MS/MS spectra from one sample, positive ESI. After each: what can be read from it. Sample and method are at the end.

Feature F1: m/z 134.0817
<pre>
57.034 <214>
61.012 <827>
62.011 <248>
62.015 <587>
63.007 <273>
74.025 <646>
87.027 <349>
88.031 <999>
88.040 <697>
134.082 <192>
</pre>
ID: C5H12NO3+; most likely C5H11NO3 as [M+H]+. No structure assigned. Retention 1.2 min.

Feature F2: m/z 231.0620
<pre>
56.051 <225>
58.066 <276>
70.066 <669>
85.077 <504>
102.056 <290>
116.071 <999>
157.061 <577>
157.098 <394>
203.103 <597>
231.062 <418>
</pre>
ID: Precursor loses C2H2O3 to 157.061. Small ions: 157.061 C6H9N2O3+, 116.071 C5H10NO2+, 102.056 C4H8NO2+, 85.077 C4H9N2+, 70.066 C4H8N+, 58.066 C3H8N+, 56.051 C3H6N+. Retention 1.2 min.

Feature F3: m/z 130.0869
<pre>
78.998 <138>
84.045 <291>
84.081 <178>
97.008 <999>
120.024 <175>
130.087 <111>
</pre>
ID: Ion formula C6H12NO2+; adduct and structure open. Much of the strong signal is not assigned to this ion. Retention 3.2 min.

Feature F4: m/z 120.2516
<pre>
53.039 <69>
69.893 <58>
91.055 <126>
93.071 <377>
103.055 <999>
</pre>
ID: No confident match or formula. Retention 3.6 min.

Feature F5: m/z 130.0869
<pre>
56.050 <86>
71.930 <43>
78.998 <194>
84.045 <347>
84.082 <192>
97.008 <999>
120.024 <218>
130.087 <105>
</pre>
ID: Ion formula C6H12NO2+; adduct and structure open. Much of the strong signal is not assigned to this ion. Retention 4.1 min.

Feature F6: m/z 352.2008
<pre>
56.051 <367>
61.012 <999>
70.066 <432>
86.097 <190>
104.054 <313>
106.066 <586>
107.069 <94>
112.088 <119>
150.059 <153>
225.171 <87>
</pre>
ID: Small ions: 112.088 C5H10N3+, 106.066 C7H8N+, 86.097 C5H12N+, 70.066 C4H8N+, 56.051 C3H6N+. Retention 4.8 min.

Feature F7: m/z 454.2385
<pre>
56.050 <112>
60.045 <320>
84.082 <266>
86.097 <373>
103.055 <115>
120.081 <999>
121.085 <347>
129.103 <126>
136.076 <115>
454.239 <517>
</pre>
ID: C21H33N4O7+; most likely C21H32N4O7 as [M+H]+. No structure assigned. Class: Polypeptides. What was isolated is the M+1 isotope of that ion. Confidence 0.89. Retention 4.9 min.

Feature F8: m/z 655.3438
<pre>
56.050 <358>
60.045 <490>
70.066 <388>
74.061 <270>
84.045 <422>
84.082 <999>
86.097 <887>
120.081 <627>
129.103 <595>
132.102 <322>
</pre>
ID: Small ions: 120.081 C8H10N+, 86.097 C5H12N+, 84.082 C5H10N+, 84.045 C4H6NO+, 74.061 C3H8NO+, 70.066 C4H8N+, 60.045 C2H6NO+, 56.050 C3H6N+. Retention 4.9 min.

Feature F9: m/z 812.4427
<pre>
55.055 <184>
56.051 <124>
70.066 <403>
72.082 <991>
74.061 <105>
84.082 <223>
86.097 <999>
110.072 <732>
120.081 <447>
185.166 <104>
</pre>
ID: Small ions: 120.081 C8H10N+, 110.072 C5H8N3+, 86.097 C5H12N+, 84.082 C5H10N+, 74.061 C3H8NO+, 72.082 C4H10N+, 70.066 C4H8N+, 56.051 C3H6N+, 55.055 C4H7+. Retention 5.3 min.

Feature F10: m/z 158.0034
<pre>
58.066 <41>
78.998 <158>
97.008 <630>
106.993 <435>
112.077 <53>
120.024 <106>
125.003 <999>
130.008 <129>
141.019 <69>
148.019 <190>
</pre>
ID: Precursor loses CO to 130.008. Retention 9.1 min.

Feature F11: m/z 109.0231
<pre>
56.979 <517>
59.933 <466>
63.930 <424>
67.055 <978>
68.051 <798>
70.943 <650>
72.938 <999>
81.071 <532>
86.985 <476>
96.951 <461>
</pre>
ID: Likely inorganic or metal-containing ion. Confidence 0.65. Retention 10.0 min.

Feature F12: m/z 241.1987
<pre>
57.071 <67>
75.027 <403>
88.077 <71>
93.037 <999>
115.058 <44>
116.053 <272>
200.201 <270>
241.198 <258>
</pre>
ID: Small ions: 57.071 C4H9+. Retention 10.6 min.

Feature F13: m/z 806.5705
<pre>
60.082 <232> C3H10N+
71.074 <77>
86.097 <656> C5H12N+
98.985 <43> H4O4P+
125.000 <300> C2H6O4P+
146.982 <52>
184.074 <999> C5H15NO4P+
806.569 <122> precursor
</pre>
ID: Likely the lipid PC 38:6 (C46H80NO8P, [M+H]+). Confidence 0.81. Retention 10.6 min.

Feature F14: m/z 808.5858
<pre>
60.082 <186> C3H10N+
67.055 <40> C5H7+
71.074 <93>
86.097 <690> C5H12N+
98.985 <46>
125.000 <298>
146.982 <79> C2H5NaO4P+
184.074 <999>
808.585 <150> precursor
</pre>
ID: Tentative composition C44H84NNaO8P+. Class: Glycerophospholipids. Confidence 0.52. Retention 10.8 min.

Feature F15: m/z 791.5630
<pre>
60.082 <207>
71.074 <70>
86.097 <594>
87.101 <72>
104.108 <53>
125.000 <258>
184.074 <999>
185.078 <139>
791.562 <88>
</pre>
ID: Small ions: 104.108 C5H14NO+, 86.097 C5H12N+, 60.082 C3H10N+. Retention 13.5 min.

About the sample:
Sample origin: Mus musculus
Mass spectrometer: Q Exactive
Preparation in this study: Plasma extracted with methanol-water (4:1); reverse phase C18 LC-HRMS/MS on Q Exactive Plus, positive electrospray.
Strain: C57Bl/6j
Material: blood plasma
Extract: methanol-water (4:1)
Treatment: antibiotics
Method: C18 positive, Q Exactive Plus
Health: healthy
Dataset: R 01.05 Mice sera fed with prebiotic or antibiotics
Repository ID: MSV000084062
